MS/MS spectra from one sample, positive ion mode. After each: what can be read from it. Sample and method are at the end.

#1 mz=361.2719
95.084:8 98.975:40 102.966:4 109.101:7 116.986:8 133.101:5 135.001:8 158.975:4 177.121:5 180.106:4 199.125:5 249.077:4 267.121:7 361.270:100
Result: The ion is C21H38NaO3+. Another ion of the same compound would help confirm this. Elutes at 567 s.

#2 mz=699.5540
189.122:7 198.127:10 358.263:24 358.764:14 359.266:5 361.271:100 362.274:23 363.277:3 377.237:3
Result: Tentative composition C42H76NaO6+. Elutes at 568 s.
Peak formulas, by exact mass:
361.271 C21H38NaO3+

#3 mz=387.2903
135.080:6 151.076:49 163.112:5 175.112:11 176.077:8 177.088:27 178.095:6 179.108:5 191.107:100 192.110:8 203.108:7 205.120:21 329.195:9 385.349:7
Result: Tentative composition C25H39O3+. This scan alone may not settle the call. Elutes at 577 s.
Ranked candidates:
11'-Carboxy-gamma-chromanol, Cc1c(O)cc2c(c1C)OC(C)(CCCC(C)CCCC(C)CCC(=O)O)CC2 as [M+H-H2O]+ 0.20
CC(=O)C(C)CCCC(C)=CCCC1(C)CCc2c(C)c(O)c(C)c(C)c2O1 as [M+H]+ 0.05
none of these 0.75
Peak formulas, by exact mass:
135.080 C9H11O+
151.076 C9H11O2+
163.112 C11H15O+
175.112 C12H15O+
191.107 C12H15O2+ loss of C13H24O
203.108 C13H15O2+ loss of C12H24O

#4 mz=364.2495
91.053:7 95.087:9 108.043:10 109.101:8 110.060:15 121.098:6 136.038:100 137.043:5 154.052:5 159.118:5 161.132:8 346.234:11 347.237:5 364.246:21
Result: Tentative composition C21H34NO4+. This scan alone may not settle the call. Elutes at 577 s.

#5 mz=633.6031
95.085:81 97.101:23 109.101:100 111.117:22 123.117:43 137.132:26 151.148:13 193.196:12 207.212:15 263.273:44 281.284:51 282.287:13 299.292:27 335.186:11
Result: Fragments with one fitting formula: 151.148 C11H19+, 137.132 C10H17+, 123.117 C9H15+, 111.117 C8H15+, 109.101 C8H13+, 97.101 C7H13+, 95.085 C7H11+. Elutes at 591 s.

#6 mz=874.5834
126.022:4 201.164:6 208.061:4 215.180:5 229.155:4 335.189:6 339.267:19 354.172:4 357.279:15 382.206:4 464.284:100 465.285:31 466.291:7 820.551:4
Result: Tentatively CC(CCC(=O)OC1CCC2(C)C(C1)CC(O)C1C2CCC2(C)C(C(C)CCC(=O)NCCS(=O)(=O)O)CCC12)C1CCC2C3C(O)CC4CC(O)CCC4(C)C3CCC12C or a related isomer (C50H83NO9S, [M+H]+). Class: Steroids and steroid derivatives. Elutes at 595 s.
Ranked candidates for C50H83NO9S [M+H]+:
CC(CCC(=O)OC1CCC2(C)C(CCC3C2CC(O)C2(C)C(C(C)CCC(=O)NCCS(=O)(=O)O)CCC32)C1)C1CCC2C3C(O)CC4CC(O)CCC4(C)C3CCC12C 0.21
CC(CCC(=O)OC1CCC2(C)C(C1)CC(O)C1C2CCC2(C)C(C(C)CCC(=O)NCCS(=O)(=O)O)CCC12)C1CCC2C3C(O)CC4CC(O)CCC4(C)C3CCC12C 0.15
CC(CCC(=O)OC1CCC2(C)C(CCC3C2CC(O)C2(C)C(C(C)CCC(=O)NCCS(=O)(=O)O)CCC32)C1)C1CCC2C3CCC4CC(O)CCC4(C)C3CC(O)C12C (in silico) 0.04
CC(CCC(=O)OC1CC2CC(O)CCC2(C)C2CCC3(C)C(C(C)CCC(=O)NCCS(=O)(=O)O)CCC3C12)C1CCC2C3C(O)CC4CC(O)CCC4(C)C3CCC12C 0.03
none of these 0.57
Peak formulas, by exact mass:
201.164 C15H21+
215.180 C16H23+
335.189 C16H31O5S+
339.267 C24H35O+
357.279 C24H37O2+

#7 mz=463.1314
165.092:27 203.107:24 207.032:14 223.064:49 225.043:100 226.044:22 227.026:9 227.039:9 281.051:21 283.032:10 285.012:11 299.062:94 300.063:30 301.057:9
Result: Fragments with one fitting formula: 165.092 C10H13O2+. Elutes at 600 s.

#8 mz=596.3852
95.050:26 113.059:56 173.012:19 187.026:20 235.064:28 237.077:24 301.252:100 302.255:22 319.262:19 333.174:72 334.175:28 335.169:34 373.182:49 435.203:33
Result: Fragments with one fitting formula: 95.050 C6H7O+. Elutes at 625 s.

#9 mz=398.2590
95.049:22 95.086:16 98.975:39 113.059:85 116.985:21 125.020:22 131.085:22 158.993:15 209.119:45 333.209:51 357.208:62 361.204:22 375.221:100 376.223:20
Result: Fragments with one fitting formula: 131.085 C10H11+, 95.086 C7H11+. Elutes at 625 s.

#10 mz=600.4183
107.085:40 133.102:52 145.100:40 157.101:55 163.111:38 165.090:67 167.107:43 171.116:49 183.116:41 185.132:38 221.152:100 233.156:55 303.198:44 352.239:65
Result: Fragments with one fitting formula: 167.107 C10H15O2+, 157.101 C12H13+, 133.102 C10H13+. Elutes at 627 s.

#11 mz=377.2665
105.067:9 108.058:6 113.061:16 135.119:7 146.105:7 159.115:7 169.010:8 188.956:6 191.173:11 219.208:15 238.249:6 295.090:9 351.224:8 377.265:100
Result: Tentative composition C21H38NaO4+. Elutes at 644 s.

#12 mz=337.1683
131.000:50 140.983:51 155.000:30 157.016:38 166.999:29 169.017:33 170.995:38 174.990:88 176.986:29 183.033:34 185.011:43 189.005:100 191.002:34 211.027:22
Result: Likely metal adduct ion. Elutes at 647 s.

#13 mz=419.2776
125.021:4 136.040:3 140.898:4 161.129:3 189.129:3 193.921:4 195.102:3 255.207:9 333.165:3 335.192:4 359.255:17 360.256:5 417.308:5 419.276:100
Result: Tentative composition C23H40NaO5+. Elutes at 648 s.

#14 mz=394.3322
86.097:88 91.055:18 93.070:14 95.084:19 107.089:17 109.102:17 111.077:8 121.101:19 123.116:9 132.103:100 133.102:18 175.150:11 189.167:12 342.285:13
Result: Probably FA 18:2 amide of leucine, C24H43NO3, as [M+H]+. Elutes at 649 s.
Peak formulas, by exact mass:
86.097 C5H12N+
91.055 C7H7+
93.070 C7H9+
109.102 C8H13+
121.101 C9H13+
132.103 C6H14NO2+
133.102 C10H13+

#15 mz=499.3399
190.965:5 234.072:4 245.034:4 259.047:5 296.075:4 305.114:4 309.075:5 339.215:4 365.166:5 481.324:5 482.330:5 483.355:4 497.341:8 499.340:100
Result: Tentative composition C29H48NaO5+. This scan alone may not settle the call. Elutes at 650 s.

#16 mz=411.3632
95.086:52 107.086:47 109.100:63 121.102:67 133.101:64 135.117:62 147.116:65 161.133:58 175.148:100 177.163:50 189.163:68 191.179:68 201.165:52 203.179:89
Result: The ion is C29H47O+. This scan alone may not settle the call. Elutes at 656 s.
Peak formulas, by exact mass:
95.086 C7H11+
107.086 C8H11+
109.100 C8H13+
121.102 C9H13+
133.101 C10H13+
135.117 C10H15+
147.116 C11H15+
161.133 C12H17+
175.148 C13H19+
189.163 C14H21+
191.179 C14H23+
201.165 C15H21+
203.179 C15H23+

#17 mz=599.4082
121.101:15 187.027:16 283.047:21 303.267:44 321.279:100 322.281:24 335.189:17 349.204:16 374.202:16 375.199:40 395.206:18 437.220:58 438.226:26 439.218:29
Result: Fragments with one fitting formula: 121.101 C9H13+. Elutes at 661 s.

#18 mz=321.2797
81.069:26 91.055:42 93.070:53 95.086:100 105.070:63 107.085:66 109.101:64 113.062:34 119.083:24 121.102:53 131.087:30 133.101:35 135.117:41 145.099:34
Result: Likely formula C21H36O2 ([M+H]+, ion C21H37O2+). Elutes at 661 s.
Ranked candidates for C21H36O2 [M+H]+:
pregnanediol, CC(O)C1CCC2C3CCC4CC(O)CCC4(C)C3CCC12C 0.10
bolasterone m, CC1CC2CC(O)CCC2(C)C2CCC3(C)C(CCC3(C)O)C12 0.06
CC12CCCC(CO)C1CCC1C2CCC2(C)C1CCC2(C)O 0.04
none of these 0.80
Peak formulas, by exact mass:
81.069 C6H9+
93.070 C7H9+
95.086 C7H11+
105.070 C8H9+
107.085 C8H11+
109.101 C8H13+
121.102 C9H13+
133.101 C10H13+ loss of C11H24O2
135.117 C10H15+ loss of C11H22O2

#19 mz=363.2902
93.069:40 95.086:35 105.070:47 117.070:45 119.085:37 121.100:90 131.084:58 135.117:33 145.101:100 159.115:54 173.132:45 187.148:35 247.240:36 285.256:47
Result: Tentative composition C23H39O3+. Elutes at 661 s.
Peak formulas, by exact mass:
93.069 C7H9+
95.086 C7H11+
105.070 C8H9+
117.070 C9H9+
119.085 C9H11+
121.100 C9H13+
135.117 C10H15+
145.101 C11H13+
173.132 C13H17+ loss of C10H22O3
187.148 C14H19+ loss of C9H20O3

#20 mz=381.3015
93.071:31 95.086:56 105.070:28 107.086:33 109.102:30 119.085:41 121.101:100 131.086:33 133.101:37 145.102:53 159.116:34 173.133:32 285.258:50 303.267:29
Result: Likely formula C23H40O4 ([M+H]+, ion C23H41O4+). Elutes at 662 s.
Peak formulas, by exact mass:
95.086 C7H11+
105.070 C8H9+
107.086 C8H11+
109.102 C8H13+
119.085 C9H11+
121.101 C9H13+
131.086 C10H11+
133.101 C10H13+
145.102 C11H13+
173.133 C13H17+
285.258 C21H33+ loss of C2H8O4
303.267 C21H35O+ loss of C2H6O3

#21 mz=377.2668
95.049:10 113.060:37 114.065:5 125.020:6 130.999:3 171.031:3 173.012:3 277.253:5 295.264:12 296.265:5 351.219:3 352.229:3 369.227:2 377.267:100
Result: Tentative composition C21H38NaO4+. Elutes at 669 s.
Peak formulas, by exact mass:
95.049 C6H7O+
113.060 C6H9O2+
125.020 C4H6NaO3+
277.253 C19H33O+ loss of C2H5NaO3
295.264 C19H35O2+ loss of C2H3NaO2
377.267 C21H38NaO4+ (precursor)

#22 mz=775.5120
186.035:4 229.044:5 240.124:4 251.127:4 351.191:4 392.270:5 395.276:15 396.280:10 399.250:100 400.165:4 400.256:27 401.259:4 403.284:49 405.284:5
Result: Tentative composition C46H72NaO8+. Elutes at 675 s.
Peak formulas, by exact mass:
251.127 C14H19O4+
395.276 C21H40NaO5+
399.250 C23H36NaO4+
405.284 C21H41O7+

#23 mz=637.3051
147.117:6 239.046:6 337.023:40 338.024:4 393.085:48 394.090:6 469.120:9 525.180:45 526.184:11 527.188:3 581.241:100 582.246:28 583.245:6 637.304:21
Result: Tentative composition C33H51O8P2+. Elutes at 684 s.
Ranked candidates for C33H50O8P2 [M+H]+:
CC(C)(C)c1ccc(OP2(=O)OCC3(CO2)COP(=O)(Oc2ccc(C(C)(C)C)cc2C(C)(C)C)OC3)c(C(C)(C)C)c1 0.47
none of these 0.53
Peak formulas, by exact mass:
147.117 C11H15+
337.023 C11H15O8P2+
393.085 C15H23O8P2+
469.120 C21H27O8P2+ loss of C12H24
525.180 C25H35O8P2+ loss of C8H16
581.241 C29H43O8P2+ loss of C4H8
637.304 C33H51O8P2+ (precursor)

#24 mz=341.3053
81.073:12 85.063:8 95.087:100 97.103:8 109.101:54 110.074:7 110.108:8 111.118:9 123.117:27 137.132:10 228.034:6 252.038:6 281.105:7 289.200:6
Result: The ion is C21H41O3+. This scan alone may not settle the call. Elutes at 689 s.

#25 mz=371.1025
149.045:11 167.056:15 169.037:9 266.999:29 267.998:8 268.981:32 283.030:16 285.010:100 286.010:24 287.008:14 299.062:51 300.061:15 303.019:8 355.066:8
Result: Likely siloxane background ion. Elutes at 704 s.

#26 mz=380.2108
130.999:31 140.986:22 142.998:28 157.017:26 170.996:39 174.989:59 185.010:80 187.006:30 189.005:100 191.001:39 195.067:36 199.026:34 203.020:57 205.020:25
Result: Likely metal adduct ion. Elutes at 714 s.

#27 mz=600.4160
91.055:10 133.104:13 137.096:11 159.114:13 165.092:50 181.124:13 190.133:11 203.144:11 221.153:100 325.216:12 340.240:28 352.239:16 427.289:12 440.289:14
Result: Fragments with one fitting formula: 165.092 C10H13O2+, 137.096 C9H13O+, 91.055 C7H7+. Elutes at 732 s.

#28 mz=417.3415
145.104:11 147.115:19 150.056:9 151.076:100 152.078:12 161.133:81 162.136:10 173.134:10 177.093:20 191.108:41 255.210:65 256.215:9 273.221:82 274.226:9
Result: Fragments with one fitting formula: 161.133 C12H17+. Elutes at 735 s.

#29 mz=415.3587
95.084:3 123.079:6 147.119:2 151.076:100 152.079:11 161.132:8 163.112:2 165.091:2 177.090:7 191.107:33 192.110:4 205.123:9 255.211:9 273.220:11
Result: Tentative composition C28H47O2+. Class: Prenol lipids. Elutes at 736 s.
Ranked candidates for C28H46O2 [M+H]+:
CC(C)=CCCC(C)CCCC(C)CCCC1(C)CCc2cc(O)c(C)c(C)c2O1 0.24
CC(C)=CCCC(C)CCCC(C)CCCC1(C)CCc2c(C)c(O)cc(C)c2O1 0.13
none of these 0.63
Peak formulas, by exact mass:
151.076 C9H11O2+
161.132 C12H17+
177.090 C11H13O2+
191.107 C12H15O2+
205.123 C13H17O2+
255.211 C19H27+ loss of C9H20O2

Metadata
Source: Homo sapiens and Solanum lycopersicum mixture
Acquired on: maXis
Study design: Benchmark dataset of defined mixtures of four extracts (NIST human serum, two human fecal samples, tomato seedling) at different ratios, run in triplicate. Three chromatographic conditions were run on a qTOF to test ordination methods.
Extract: 70/30 methanol/water, SPE Oasis HLB
Serum percent: 0
Material: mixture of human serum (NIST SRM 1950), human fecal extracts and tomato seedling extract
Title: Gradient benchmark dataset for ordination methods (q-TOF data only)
